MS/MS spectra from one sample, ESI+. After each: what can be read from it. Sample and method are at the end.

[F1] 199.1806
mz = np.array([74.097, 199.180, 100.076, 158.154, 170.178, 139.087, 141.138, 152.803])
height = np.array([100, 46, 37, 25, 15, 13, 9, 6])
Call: Likely formula C11H22N2O ([M+H]+, ion C11H23N2O+). Estimated probability 0.85. RT 6.1 min.
Ranked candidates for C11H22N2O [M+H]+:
  3-cyclohexyl-1,1-diethylurea, CCN(CC)C(=O)NC1CCCCC1: 0.36
  none of these: 0.64
Peaks:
  m/z 74.097 C4H12N+
  m/z 100.076 C5H10NO+ (loss of C6H13N)
  m/z 141.138 C8H17N2+ (loss of C3H6O)
  m/z 158.154 C9H20NO+ (loss of C2H3N)
  m/z 199.180 C11H23N2O+ (precursor)

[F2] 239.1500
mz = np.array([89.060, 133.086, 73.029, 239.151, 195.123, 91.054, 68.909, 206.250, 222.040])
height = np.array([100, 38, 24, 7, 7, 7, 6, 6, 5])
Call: [M+H]+ of C10H22O6, probably pentaethylene glycol, OCCOCCOCCOCCOCCO. Estimated probability 0.86. RT 6.2 min.
Ranked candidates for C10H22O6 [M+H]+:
  pentaethylene glycol, OCCOCCOCCOCCOCCO: 0.86
  none of these: 0.14
Peaks:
  m/z 73.029 C3H5O2+
  m/z 89.060 C4H9O2+
  m/z 91.054 C7H7+
  m/z 133.086 C6H13O3+
  m/z 195.123 C8H19O5+ (loss of C2H4O)
  m/z 239.151 C10H23O6+ (precursor)

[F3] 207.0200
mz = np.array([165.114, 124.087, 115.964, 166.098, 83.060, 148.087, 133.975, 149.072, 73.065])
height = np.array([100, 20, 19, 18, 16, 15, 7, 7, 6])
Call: Formula: undetermined. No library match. RT 6.2 min.

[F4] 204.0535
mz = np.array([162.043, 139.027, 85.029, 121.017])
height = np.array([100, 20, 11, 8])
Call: Likely formula C8H11N3O ([M+K]+, ion C8H11KN3O+). This ion alone may not settle the call. Estimated probability 0.85. RT 6.2 min.
Peaks:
  m/z 121.017 C4H6KN2+ (loss of C4H5NO)
  m/z 139.027 C4H8KN2O+ (loss of C4H3N)
  m/z 162.043 C6H9KN3+ (loss of C2H2O)

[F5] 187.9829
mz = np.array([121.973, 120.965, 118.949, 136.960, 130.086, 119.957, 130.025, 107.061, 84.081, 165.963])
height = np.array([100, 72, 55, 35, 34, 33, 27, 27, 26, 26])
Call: Reads as inorganic or metal-containing ion. Estimated probability 0.80. RT 6.2 min.

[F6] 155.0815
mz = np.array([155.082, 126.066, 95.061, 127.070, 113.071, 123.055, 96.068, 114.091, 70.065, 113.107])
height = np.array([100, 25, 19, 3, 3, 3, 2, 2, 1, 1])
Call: Likely formula C7H10N2O2 ([M+H]+, ion C7H11N2O2+). RT 6.2 min.

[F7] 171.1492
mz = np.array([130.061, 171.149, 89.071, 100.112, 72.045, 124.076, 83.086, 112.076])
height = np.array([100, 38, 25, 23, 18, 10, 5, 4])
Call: Likely formula C9H18N2O ([M+H]+, ion C9H19N2O+). RT 6.2 min.

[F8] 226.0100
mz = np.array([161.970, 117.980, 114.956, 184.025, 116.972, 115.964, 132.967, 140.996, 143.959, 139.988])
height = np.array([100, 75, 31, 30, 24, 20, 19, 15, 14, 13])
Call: Reads as inorganic or metal-containing ion. Estimated probability 0.80. RT 6.2 min.

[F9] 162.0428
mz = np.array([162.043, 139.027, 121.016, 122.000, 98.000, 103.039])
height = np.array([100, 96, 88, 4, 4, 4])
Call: Probably not a sample metabolite as such: calcium adduct ion, CaC2H10N4O2+. Estimated probability 0.67. RT 6.3 min.

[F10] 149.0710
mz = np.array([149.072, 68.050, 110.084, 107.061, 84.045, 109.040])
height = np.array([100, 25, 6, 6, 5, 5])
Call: Likely formula C8H8N2O ([M+H]+, ion C8H9N2O+). Estimated probability 0.89. RT 6.3 min.
Ranked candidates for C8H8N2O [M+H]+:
  3-(1H-pyrrol-2-yl)-2H-oxazine, C1=CONC(c2ccc[nH]2)=C1: 0.15
  1-pyridin-3-ylazetidin-2-one, O=C1CCN1c1cccnc1: 0.05
  1-pyrrol-1-yl-2H-pyrrol-3-one, O=C1C=CN(n2cccc2)C1: 0.04
  none of these: 0.76
Peaks:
  m/z 68.050 C4H6N+ (loss of C4H3NO)
  m/z 84.045 C4H6NO+ (loss of C4H3N)
  m/z 107.061 C6H7N2+ (loss of C2H2O)
  m/z 109.040 C5H5N2O+ (loss of C3H4)
  m/z 149.072 C8H9N2O+ (precursor)

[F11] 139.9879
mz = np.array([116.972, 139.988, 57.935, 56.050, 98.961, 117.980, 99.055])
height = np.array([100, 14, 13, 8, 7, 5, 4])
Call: Reads as inorganic or metal-containing ion. A better scan would help confirm this. Estimated probability 0.78. RT 6.3 min.

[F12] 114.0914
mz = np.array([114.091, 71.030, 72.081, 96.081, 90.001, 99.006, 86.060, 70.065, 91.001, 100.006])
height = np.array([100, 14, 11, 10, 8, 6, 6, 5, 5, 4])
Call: Likely formula C6H11NO ([M+H]+, ion C6H12NO+). Estimated probability 0.73. RT 6.3 min.
Ranked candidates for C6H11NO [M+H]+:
  Caprolactam, OC1=NCCCCC1: 0.10
  3-iminohexan-2-one, CCCC(=N)C(C)=O: 0.07
  none of these: 0.83
Peaks:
  m/z 70.065 C4H8N+ (loss of C2H4O)
  m/z 72.081 C4H10N+ (loss of C2H2O)
  m/z 86.060 C4H8NO+ (loss of C2H4)
  m/z 96.081 C6H10N+ (loss of H2O)
  m/z 114.091 C6H12NO+ (precursor)

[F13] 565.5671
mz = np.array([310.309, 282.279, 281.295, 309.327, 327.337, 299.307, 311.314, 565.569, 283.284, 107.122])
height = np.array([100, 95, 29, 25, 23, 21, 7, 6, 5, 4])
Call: Likely N-[2-(hexadecanoylamino)ethyl]octadecanamide, CCCCCCCCCCCCCCCCCC(=O)NCCNC(=O)CCCCCCCCCCCCCCC or a close isomer (C36H72N2O2, [M+H]+). Estimated probability 0.73. RT 6.3 min.
Ranked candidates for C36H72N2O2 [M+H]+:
  N-[2-(hexadecanoylamino)ethyl]octadecanamide, CCCCCCCCCCCCCCCCCC(=O)NCCNC(=O)CCCCCCCCCCCCCCC: 0.73
  none of these: 0.27
Peaks:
  m/z 281.295 C18H37N2+
  m/z 282.279 C18H36NO+
  m/z 299.307 C18H39N2O+
  m/z 309.327 C20H41N2+
  m/z 310.309 C20H40NO+
  m/z 327.337 C20H43N2O+
  m/z 565.569 C36H73N2O2+ (precursor)

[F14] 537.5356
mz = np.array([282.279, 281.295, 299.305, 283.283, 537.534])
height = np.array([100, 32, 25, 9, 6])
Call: [M+H]+ of C34H68N2O2; a weak lead is N-[2-(hexadecanoylamino)ethyl]hexadecanamide, CCCCCCCCCCCCCCCC(=O)NCCNC(=O)CCCCCCCCCCCCCCC or something close to it. Likely class: Fatty Acyls. Estimated probability 0.68. RT 6.4 min.
Ranked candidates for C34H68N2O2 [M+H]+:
  N-[2-(hexadecanoylamino)ethyl]hexadecanamide, CCCCCCCCCCCCCCCC(=O)NCCNC(=O)CCCCCCCCCCCCCCC: 0.68
  none of these: 0.32
Peaks:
  m/z 281.295 C18H37N2+
  m/z 282.279 C18H36NO+
  m/z 299.305 C18H39N2O+
  m/z 537.534 C34H69N2O2+ (precursor)

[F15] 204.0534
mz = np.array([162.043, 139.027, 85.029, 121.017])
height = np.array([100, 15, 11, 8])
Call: Likely formula C8H11N3O ([M+K]+, ion C8H11KN3O+). This ion alone may not settle the call. Estimated probability 0.89. RT 6.4 min.
Peaks:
  m/z 121.017 C4H6KN2+ (loss of C4H5NO)
  m/z 139.027 C4H8KN2O+ (loss of C4H3N)
  m/z 162.043 C6H9KN3+ (loss of C2H2O)

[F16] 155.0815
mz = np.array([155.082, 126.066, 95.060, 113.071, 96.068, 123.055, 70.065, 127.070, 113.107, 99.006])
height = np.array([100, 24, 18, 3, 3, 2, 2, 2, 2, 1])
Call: Likely formula C7H10N2O2 ([M+H]+, ion C7H11N2O2+). RT 6.4 min.

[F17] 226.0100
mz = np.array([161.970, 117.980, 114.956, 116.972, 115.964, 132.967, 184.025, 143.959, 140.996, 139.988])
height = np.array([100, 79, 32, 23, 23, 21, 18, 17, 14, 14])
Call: Reads as inorganic or metal-containing ion. Estimated probability 0.80. RT 6.4 min.

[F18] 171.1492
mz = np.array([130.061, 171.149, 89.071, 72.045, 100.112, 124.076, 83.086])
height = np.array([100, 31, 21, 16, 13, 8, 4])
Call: Likely formula C9H18N2O ([M+H]+, ion C9H19N2O+). Much of the strong signal is not assigned to this ion. RT 6.4 min.

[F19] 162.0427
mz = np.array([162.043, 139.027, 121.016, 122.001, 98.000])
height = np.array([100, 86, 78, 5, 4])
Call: Probably not a sample metabolite as such: calcium adduct ion, CaC2H10N4O2+. Estimated probability 0.67. RT 6.4 min.

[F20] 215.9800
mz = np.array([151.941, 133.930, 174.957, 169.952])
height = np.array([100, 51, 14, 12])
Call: Reads as inorganic or metal-containing ion. Estimated probability 0.80. RT 6.4 min.

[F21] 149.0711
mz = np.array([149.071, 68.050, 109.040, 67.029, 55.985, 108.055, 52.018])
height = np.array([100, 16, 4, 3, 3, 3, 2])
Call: Likely formula C8H8N2O ([M+H]+, ion C8H9N2O+). Estimated probability 0.82. RT 6.5 min.
Peaks:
  m/z 52.018 C3H2N+ (loss of C5H7NO)
  m/z 67.029 C3H3N2+ (loss of C5H6O)
  m/z 68.050 C4H6N+ (loss of C4H3NO)
  m/z 109.040 C5H5N2O+ (loss of C3H4)
  m/z 149.071 C8H9N2O+ (precursor)

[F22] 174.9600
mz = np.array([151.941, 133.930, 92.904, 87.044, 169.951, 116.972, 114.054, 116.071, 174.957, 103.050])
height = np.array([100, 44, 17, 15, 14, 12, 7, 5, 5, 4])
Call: Reads as inorganic or metal-containing ion. Estimated probability 0.80. RT 6.5 min.

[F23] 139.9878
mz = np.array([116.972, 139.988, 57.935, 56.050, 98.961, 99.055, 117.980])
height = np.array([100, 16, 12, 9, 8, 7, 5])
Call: Reads as inorganic or metal-containing ion. A better scan would help confirm this. Estimated probability 0.78. RT 6.5 min.

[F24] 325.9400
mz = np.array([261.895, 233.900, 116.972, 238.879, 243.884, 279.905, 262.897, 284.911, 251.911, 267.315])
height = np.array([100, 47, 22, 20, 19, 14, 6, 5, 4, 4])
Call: Reads as inorganic or metal-containing ion. Estimated probability 0.80. RT 6.5 min.

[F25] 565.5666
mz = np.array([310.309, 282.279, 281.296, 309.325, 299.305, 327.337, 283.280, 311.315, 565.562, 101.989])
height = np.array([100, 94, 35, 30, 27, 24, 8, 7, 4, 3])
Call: Likely N-[2-(hexadecanoylamino)ethyl]octadecanamide, CCCCCCCCCCCCCCCCCC(=O)NCCNC(=O)CCCCCCCCCCCCCCC or a close isomer (C36H72N2O2, [M+H]+). Estimated probability 0.73. RT 6.5 min.
Ranked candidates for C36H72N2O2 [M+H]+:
  N-[2-(hexadecanoylamino)ethyl]octadecanamide, CCCCCCCCCCCCCCCCCC(=O)NCCNC(=O)CCCCCCCCCCCCCCC: 0.73
  none of these: 0.27
Peaks:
  m/z 281.296 C18H37N2+
  m/z 282.279 C18H36NO+
  m/z 299.305 C18H39N2O+
  m/z 309.325 C20H41N2+
  m/z 310.309 C20H40NO+
  m/z 327.337 C20H43N2O+
  m/z 565.562 C36H73N2O2+ (precursor)

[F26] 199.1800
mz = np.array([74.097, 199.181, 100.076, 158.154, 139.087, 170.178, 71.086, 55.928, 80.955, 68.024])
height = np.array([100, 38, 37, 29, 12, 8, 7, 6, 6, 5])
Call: Likely formula C11H22N2O ([M+H]+, ion C11H23N2O+). Estimated probability 0.84. RT 6.5 min.
Ranked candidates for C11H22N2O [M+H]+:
  3-cyclohexyl-1,1-diethylurea, CCN(CC)C(=O)NC1CCCCC1: 0.36
  none of these: 0.64
Peaks:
  m/z 71.086 C5H11+
  m/z 74.097 C4H12N+
  m/z 100.076 C5H10NO+ (loss of C6H13N)
  m/z 158.154 C9H20NO+ (loss of C2H3N)
  m/z 199.181 C11H23N2O+ (precursor)

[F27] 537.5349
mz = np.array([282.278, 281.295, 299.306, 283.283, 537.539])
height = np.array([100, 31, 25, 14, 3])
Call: [M+H]+ of C34H68N2O2; a weak lead is N-[2-(hexadecanoylamino)ethyl]hexadecanamide, CCCCCCCCCCCCCCCC(=O)NCCNC(=O)CCCCCCCCCCCCCCC or something close to it. Estimated probability 0.68. RT 6.5 min.
Ranked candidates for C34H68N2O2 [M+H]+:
  N-[2-(hexadecanoylamino)ethyl]hexadecanamide, CCCCCCCCCCCCCCCC(=O)NCCNC(=O)CCCCCCCCCCCCCCC: 0.68
  none of these: 0.32
Peaks:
  m/z 281.295 C18H37N2+
  m/z 282.278 C18H36NO+
  m/z 299.306 C18H39N2O+
  m/z 537.539 C34H69N2O2+ (precursor)

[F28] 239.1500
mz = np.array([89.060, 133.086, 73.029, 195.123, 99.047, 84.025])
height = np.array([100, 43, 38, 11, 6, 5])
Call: [M+H]+ of C10H22O6, probably pentaethylene glycol, OCCOCCOCCOCCOCCO. Estimated probability 0.87. RT 6.5 min.
Ranked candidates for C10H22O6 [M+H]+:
  pentaethylene glycol, OCCOCCOCCOCCOCCO: 0.87
  none of these: 0.13
Peaks:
  m/z 73.029 C3H5O2+
  m/z 89.060 C4H9O2+
  m/z 133.086 C6H13O3+
  m/z 195.123 C8H19O5+ (loss of C2H4O)

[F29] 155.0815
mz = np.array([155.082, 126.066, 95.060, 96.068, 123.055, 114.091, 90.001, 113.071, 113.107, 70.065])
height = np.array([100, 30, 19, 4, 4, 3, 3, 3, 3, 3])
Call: Likely formula C7H10N2O2 ([M+H]+, ion C7H11N2O2+). RT 6.5 min.

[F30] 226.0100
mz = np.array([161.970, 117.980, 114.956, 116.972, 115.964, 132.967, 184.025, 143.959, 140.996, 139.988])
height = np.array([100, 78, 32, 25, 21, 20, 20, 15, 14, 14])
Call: Reads as inorganic or metal-containing ion. Estimated probability 0.80. RT 6.5 min.

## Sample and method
Source given for the study: environmental samples
Acquired on: Q Exactive
Preparation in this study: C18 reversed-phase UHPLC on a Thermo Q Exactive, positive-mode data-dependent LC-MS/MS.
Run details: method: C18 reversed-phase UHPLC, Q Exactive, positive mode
Data set: EMP 500 Metabolomics
